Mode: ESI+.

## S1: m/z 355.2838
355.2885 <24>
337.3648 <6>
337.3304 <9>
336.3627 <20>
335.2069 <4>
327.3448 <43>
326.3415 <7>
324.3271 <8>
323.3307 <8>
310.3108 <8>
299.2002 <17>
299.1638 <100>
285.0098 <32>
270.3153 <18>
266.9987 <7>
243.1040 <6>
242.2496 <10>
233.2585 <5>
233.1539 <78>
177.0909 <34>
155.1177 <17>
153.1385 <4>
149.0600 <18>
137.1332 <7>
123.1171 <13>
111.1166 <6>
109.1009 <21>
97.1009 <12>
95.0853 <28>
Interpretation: Best ion formula, uncertain: C21H39O4+. This spectrum alone may not be enough to confirm it. tR 32.0 min.

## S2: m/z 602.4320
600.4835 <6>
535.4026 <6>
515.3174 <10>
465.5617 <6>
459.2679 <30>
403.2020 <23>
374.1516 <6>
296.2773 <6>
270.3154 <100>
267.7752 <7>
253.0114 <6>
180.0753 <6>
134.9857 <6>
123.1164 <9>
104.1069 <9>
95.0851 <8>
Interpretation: By mass alone: 123.1164 C9H15+, 104.1069 C5H14NO+, 95.0851 C7H11+. No formula scored well. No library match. tR 32.2 min.

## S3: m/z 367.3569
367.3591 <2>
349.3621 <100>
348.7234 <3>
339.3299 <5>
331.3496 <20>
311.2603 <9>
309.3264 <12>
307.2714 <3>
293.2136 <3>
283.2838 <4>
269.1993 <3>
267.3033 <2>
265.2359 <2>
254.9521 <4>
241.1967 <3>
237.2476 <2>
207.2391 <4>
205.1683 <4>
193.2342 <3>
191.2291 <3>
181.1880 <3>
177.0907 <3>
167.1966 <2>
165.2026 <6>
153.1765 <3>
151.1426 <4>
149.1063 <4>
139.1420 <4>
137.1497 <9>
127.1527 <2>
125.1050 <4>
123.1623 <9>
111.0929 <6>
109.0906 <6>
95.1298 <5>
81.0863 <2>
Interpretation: The ion is C24H47O2+. This scan alone may not settle the call. Some main peaks are unassigned, so the spectrum may be mixed. tR 32.8 min.

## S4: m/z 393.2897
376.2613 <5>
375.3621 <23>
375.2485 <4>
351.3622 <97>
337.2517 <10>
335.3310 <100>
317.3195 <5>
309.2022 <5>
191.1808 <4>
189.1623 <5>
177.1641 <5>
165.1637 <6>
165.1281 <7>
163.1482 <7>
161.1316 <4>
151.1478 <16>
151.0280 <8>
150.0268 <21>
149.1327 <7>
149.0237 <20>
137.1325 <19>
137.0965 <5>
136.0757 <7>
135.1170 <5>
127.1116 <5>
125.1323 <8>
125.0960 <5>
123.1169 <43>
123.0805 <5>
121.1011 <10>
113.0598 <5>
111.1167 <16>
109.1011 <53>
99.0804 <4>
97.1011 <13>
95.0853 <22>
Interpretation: By mass alone: 165.1637 C12H21+, 163.1482 C12H19+, 151.1478 C11H19+, 149.1327 C11H17+, 137.1325 C10H17+, 137.0965 C9H13O+, 136.0757 C8H10NO+, 127.1116 C8H15O+, 125.1323 C9H17+, 123.1169 C9H15+, 123.0805 C8H11O+, 121.1011 C9H13+, 111.1167 C8H15+, 109.1011 C8H13+, 97.1011 C7H13+, 95.0853 C7H11+. No formula scored well. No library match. tR 33.1 min.

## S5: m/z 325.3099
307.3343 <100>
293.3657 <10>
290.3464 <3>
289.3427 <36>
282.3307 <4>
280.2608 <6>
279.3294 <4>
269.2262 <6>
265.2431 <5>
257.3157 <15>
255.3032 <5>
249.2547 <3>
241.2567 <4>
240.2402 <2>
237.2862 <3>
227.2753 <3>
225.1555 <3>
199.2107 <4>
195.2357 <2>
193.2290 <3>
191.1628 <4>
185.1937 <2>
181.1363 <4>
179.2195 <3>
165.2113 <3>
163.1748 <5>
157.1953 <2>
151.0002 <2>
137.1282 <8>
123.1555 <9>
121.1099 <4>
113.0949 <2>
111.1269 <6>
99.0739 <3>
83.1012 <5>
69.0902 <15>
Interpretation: The ion is C21H41O2+. This scan alone may not settle the call. Some main peaks are unassigned, so the spectrum may be mixed. tR 32.7 min.

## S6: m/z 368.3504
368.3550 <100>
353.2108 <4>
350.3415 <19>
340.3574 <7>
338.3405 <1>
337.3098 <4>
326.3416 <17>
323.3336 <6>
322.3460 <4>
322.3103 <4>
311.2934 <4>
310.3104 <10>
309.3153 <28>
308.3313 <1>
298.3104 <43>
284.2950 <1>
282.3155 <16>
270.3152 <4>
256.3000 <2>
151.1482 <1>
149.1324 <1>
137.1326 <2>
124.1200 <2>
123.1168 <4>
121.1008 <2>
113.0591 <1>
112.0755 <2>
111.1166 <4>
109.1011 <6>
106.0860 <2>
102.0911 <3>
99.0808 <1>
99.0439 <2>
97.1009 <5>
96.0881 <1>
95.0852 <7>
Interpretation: Mass differences fit CH2O2 to 322.3460. By mass alone: 123.1168 C9H15+, 112.0755 C6H10NO+, 111.1166 C8H15+, 109.1011 C8H13+, 106.0860 C4H12NO2+, 102.0911 C5H12NO+, 97.1009 C7H13+, 95.0852 C7H11+. No formula scored well. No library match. tR 32.8 min.

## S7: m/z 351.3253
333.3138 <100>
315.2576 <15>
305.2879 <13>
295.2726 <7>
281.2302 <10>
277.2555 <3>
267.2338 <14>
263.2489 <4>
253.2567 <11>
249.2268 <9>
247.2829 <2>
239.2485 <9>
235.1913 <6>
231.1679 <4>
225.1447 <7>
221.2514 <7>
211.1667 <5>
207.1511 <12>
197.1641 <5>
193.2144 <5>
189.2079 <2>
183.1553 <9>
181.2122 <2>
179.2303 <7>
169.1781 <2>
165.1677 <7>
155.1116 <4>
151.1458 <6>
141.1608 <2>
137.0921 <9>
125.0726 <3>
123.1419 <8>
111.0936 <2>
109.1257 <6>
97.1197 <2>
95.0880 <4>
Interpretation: Best ion formula, uncertain: C23H43O2+. tR 32.2 min.

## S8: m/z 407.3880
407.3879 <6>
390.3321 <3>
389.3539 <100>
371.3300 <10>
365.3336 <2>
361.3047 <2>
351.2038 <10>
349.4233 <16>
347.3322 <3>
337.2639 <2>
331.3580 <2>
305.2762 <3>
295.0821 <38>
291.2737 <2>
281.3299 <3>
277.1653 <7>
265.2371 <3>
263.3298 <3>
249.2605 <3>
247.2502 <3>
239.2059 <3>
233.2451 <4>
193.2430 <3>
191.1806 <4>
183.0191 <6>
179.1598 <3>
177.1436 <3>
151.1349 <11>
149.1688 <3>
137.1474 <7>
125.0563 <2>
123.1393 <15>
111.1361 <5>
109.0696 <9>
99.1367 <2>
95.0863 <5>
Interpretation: The ion is C27H51O2+. This scan alone may not settle the call. Some main peaks are unassigned, so the spectrum may be mixed. tR 32.9 min.

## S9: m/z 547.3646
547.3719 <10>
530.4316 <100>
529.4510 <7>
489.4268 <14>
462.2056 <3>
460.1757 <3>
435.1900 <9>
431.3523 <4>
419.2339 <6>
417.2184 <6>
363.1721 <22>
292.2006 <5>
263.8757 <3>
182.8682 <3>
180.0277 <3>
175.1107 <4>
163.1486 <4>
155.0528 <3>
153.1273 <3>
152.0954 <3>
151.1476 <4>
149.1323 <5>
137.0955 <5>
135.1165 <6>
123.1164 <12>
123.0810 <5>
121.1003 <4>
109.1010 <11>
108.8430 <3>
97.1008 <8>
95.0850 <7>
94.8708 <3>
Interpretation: By mass alone: 135.1165 C10H15+, 123.1164 C9H15+, 123.0810 C8H11O+, 109.1010 C8H13+, 97.1008 C7H13+, 95.0850 C7H11+. No formula scored well. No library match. tR 32.0 min.

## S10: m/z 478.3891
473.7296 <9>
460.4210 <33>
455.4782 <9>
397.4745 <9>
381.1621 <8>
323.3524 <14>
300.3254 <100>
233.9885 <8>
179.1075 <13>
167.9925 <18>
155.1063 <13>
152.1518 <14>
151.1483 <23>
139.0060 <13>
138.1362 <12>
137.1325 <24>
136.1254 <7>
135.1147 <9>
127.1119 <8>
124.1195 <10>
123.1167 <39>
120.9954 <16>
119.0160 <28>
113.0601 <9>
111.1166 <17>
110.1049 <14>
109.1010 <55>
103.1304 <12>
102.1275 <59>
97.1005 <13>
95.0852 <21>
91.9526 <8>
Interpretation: Best ion formula, uncertain: C29H52NO4+. This scan alone may not settle the call. (p = 0.80). tR 33.0 min.
Peak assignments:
  95.0852 C7H11+
  97.1005 C7H13+
  102.1275 C6H16N+
  109.1010 C8H13+
  111.1166 C8H15+
  113.0601 C6H9O2+
  123.1167 C9H15+
  127.1119 C8H15O+
  137.1325 C10H17+
  151.1483 C11H19+
  155.1063 C9H15O2+
  179.1075 C11H15O2+
  300.3254 C19H42NO+

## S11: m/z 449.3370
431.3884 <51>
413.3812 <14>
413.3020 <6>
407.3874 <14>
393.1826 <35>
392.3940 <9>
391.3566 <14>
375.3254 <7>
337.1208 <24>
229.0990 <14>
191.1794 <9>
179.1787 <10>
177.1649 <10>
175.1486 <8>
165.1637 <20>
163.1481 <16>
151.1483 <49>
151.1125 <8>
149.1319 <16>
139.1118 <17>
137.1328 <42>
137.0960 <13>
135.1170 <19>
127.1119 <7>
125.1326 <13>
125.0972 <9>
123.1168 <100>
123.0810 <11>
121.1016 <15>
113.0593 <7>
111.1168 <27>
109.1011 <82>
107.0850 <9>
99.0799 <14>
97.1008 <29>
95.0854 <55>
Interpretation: By mass alone: 165.1637 C12H21+, 163.1481 C12H19+, 151.1483 C11H19+, 139.1118 C9H15O+, 137.1328 C10H17+, 137.0960 C9H13O+, 135.1170 C10H15+, 127.1119 C8H15O+, 125.1326 C9H17+, 123.1168 C9H15+, 123.0810 C8H11O+, 121.1016 C9H13+, 111.1168 C8H15+, 109.1011 C8H13+, 107.0850 C8H11+, 97.1008 C7H13+, 95.0854 C7H11+. Ranked ion formulas (unconfirmed): C26H45N2O4+, score 0.46. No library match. tR 32.2 min.

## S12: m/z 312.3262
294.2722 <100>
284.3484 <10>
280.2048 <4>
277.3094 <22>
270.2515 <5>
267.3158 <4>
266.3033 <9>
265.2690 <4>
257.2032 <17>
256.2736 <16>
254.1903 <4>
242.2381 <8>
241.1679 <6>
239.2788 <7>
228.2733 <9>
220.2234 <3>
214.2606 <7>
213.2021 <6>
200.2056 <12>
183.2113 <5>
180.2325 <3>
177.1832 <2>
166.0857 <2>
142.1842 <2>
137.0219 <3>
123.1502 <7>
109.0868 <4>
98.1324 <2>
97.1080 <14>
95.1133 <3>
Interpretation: The ion is C20H42NO+. This scan alone may not settle the call. Some main peaks are unassigned, so the spectrum may be mixed. tR 32.1 min.

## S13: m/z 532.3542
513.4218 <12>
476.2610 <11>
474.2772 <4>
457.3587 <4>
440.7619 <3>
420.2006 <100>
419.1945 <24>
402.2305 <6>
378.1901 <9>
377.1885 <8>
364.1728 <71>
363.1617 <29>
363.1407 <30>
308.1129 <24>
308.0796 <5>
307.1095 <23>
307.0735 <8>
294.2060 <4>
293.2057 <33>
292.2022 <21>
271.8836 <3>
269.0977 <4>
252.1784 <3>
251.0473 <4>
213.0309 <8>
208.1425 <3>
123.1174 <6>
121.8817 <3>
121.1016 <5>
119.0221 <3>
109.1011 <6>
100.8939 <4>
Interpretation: By mass alone: 123.1174 C9H15+, 121.1016 C9H13+, 109.1011 C8H13+. No formula scored well. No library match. tR 32.2 min.

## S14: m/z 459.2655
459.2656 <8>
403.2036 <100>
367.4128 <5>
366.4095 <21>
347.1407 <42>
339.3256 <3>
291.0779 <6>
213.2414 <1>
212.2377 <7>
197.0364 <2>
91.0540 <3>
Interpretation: Best ion formula, uncertain: C27H40O4P+. (p = 0.54). tR 32.1 min.
Peak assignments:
  291.0779 C15H16O4P+
  347.1407 C19H24O4P+
  403.2036 C23H32O4P+ (loss of C4H8)
  459.2656 C27H40O4P+ (precursor)

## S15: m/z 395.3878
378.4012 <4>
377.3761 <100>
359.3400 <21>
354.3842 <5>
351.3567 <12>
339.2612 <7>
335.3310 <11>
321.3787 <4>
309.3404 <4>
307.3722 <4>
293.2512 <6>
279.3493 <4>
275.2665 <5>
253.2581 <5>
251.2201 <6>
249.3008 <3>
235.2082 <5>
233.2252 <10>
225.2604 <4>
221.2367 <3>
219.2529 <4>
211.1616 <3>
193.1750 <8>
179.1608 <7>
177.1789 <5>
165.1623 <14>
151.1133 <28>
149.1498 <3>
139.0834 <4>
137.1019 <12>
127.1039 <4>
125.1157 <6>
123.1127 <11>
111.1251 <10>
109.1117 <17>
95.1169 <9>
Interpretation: Likely formula C26H50O2 ([M+H]+, ion C26H51O2+). tR 32.8 min.

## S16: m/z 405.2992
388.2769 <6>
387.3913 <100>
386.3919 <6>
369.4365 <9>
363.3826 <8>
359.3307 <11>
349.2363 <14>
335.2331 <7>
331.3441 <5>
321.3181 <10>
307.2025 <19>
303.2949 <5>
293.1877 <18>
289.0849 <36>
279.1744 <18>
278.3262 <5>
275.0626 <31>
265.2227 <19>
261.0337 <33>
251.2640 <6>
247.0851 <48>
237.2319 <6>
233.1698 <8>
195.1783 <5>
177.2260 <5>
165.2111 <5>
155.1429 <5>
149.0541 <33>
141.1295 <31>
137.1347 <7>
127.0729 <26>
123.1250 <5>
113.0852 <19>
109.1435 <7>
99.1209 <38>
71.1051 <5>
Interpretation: The ion is C25H41O4+. This scan alone may not settle the call. Some main peaks are unassigned, so the spectrum may be mixed. tR 32.6 min.

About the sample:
Organism: Homo sapiens
Mass spectrometer: LTQ Orbitrap Velos
Extract: MPLEx chloroform phase (lipids)
Time: 24 h
Treatment: mock infection
Method: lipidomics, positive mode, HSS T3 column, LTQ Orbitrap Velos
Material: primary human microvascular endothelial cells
Study: Primary human microvascular endothelial cells lipidome response to an icMERS (GNPS)
